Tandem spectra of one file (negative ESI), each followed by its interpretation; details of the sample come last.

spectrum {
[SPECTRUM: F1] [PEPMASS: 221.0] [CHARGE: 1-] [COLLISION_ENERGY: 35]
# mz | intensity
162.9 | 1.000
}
Ion formula C8H5Cl2O3-; adduct and structure open. The selected precursor is its M+2 isotope peak. Retention time: 24.9 min.

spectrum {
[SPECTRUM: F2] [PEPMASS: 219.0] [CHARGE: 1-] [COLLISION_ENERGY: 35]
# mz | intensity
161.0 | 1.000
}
Ion formula C8H5Cl2O3-; adduct and structure open. This scan alone may not settle the call. Retention time: 24.9 min.

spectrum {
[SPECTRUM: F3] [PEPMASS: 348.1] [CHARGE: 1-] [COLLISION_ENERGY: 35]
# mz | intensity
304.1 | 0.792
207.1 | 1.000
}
[M-H]- of C16H19N3O4S; a weak lead is Ampicillin, CC1(C)SC2C(NC(=O)C(N)c3ccccc3)C(=O)N2C1C(=O)O or something close to it. This scan alone may not settle the call. (p = 0.56). Retention time: 24.9 min.
Candidates for C16H19N3O4S [M-H]-, with the chance of each: Ampicillin, CC1(C)SC2C(NC(=O)C(N)c3ccccc3)C(=O)N2C1C(=O)O 0.56; CC1(C)SC2CN(NC(=O)Cc3ccccc3)C(=O)N2C1C(=O)O 0.06; Penicillin T, CC1(C)SC2C(NC(=O)Cc3ccc(N)cc3)C(=O)N2C1C(=O)O 0.06; cephradine, CC1=C(C(=O)O)N2C(=O)C(NC(=O)C(N)C3=CCC=CC3)C2SC1 0.04; something else 0.28

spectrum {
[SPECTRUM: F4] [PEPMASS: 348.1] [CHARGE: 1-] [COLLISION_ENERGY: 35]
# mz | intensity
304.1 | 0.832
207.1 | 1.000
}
Tentative composition C16H18N3O4S-. This scan alone may not settle the call. Retention time: 25.1 min.

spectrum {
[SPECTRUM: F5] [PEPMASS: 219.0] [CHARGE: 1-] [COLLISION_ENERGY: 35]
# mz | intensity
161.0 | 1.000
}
Ion formula C8H5Cl2O3-; adduct and structure open. Retention time: 25.0 min.

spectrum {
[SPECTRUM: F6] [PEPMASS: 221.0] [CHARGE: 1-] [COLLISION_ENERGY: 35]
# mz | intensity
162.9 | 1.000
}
Ion formula C8H5Cl2O3-; adduct and structure open. The selected precursor is its M+2 isotope peak. Retention time: 25.1 min.

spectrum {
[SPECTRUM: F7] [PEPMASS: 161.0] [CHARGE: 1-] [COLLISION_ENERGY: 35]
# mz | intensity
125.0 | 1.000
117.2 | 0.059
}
Ion formula C6H3Cl2O-; adduct and structure open. May be an in-source fragment. Retention time: 24.9 min.

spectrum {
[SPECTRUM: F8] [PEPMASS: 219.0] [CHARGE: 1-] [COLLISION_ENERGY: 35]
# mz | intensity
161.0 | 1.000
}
Ion formula C8H5Cl2O3-; adduct and structure open. This scan alone may not settle the call. Retention time: 24.9 min.

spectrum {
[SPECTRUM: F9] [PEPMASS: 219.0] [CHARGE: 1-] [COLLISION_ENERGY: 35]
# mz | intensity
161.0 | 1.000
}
Ion formula C8H5Cl2O3-; adduct and structure open. Retention time: 25.0 min.

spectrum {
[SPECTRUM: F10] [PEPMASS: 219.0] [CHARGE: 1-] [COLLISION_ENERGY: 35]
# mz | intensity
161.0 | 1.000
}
Tentative composition C8H5Cl2O3-. Retention time: 25.0 min.

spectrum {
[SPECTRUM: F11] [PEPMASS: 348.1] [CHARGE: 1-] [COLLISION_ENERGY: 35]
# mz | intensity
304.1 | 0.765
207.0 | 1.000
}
[M-H]- of C16H19N3O4S; a weak lead is Ampicillin, CC1(C)SC2C(NC(=O)C(N)c3ccccc3)C(=O)N2C1C(=O)O or something close to it. This scan alone may not settle the call. (p = 0.56). Retention time: 25.1 min.
Candidates for C16H19N3O4S [M-H]-, with the chance of each: Ampicillin, CC1(C)SC2C(NC(=O)C(N)c3ccccc3)C(=O)N2C1C(=O)O 0.56; CC1(C)SC2CN(NC(=O)Cc3ccccc3)C(=O)N2C1C(=O)O 0.06; Penicillin T, CC1(C)SC2C(NC(=O)Cc3ccc(N)cc3)C(=O)N2C1C(=O)O 0.06; cephradine, CC1=C(C(=O)O)N2C(=O)C(NC(=O)C(N)C3=CCC=CC3)C2SC1 0.04; something else 0.28

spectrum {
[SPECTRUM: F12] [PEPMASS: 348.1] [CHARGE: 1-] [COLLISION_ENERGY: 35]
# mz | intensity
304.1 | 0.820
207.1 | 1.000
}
[M-H]- of C16H19N3O4S; a weak lead is Ampicillin, CC1(C)SC2C(NC(=O)C(N)c3ccccc3)C(=O)N2C1C(=O)O or something close to it. This scan alone may not settle the call. (p = 0.56). Retention time: 24.9 min.
Candidates for C16H19N3O4S [M-H]-, with the chance of each: Ampicillin, CC1(C)SC2C(NC(=O)C(N)c3ccccc3)C(=O)N2C1C(=O)O 0.56; CC1(C)SC2CN(NC(=O)Cc3ccccc3)C(=O)N2C1C(=O)O 0.06; Penicillin T, CC1(C)SC2C(NC(=O)Cc3ccc(N)cc3)C(=O)N2C1C(=O)O 0.06; cephradine, CC1=C(C(=O)O)N2C(=O)C(NC(=O)C(N)C3=CCC=CC3)C2SC1 0.04; something else 0.28

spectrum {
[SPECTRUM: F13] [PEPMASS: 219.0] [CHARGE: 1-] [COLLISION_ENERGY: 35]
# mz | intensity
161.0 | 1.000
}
Ion formula C8H5Cl2O3-; adduct and structure open. This scan alone may not settle the call. Retention time: 24.9 min.

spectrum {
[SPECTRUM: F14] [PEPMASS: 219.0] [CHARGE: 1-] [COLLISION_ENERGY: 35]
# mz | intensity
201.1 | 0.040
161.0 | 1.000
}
Ion formula C8H5Cl2O3-; adduct and structure open. This scan alone may not settle the call. Retention time: 24.9 min.

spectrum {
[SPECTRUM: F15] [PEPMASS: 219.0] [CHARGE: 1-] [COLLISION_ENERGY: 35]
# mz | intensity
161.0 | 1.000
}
Ion formula C8H5Cl2O3-; adduct and structure open. Retention time: 25.1 min.

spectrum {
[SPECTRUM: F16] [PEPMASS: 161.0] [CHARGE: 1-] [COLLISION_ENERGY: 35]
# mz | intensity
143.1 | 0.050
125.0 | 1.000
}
Tentative composition C6H3Cl2O-. May be an in-source fragment. Retention time: 24.9 min.

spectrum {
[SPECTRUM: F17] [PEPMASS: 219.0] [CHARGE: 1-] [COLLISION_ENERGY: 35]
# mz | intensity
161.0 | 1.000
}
Tentative composition C8H5Cl2O3-. Retention time: 25.1 min.

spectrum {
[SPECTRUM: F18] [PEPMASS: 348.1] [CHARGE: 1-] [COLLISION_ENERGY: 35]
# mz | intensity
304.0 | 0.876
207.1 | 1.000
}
[M-H]- of C16H19N3O4S; a weak lead is Ampicillin, CC1(C)SC2C(NC(=O)C(N)c3ccccc3)C(=O)N2C1C(=O)O or something close to it. This scan alone may not settle the call. (p = 0.56). Retention time: 24.9 min.
Candidates for C16H19N3O4S [M-H]-, with the chance of each: Ampicillin, CC1(C)SC2C(NC(=O)C(N)c3ccccc3)C(=O)N2C1C(=O)O 0.56; CC1(C)SC2CN(NC(=O)Cc3ccccc3)C(=O)N2C1C(=O)O 0.06; Penicillin T, CC1(C)SC2C(NC(=O)Cc3ccc(N)cc3)C(=O)N2C1C(=O)O 0.06; cephradine, CC1=C(C(=O)O)N2C(=O)C(NC(=O)C(N)C3=CCC=CC3)C2SC1 0.04; something else 0.28

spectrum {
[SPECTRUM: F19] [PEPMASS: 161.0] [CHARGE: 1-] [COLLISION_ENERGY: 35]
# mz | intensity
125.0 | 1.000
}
Ion formula C6H3Cl2O-; adduct and structure open. May be an in-source fragment. Retention time: 24.9 min.

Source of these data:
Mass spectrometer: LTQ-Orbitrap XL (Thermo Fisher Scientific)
Sample: blank or medium control
Title: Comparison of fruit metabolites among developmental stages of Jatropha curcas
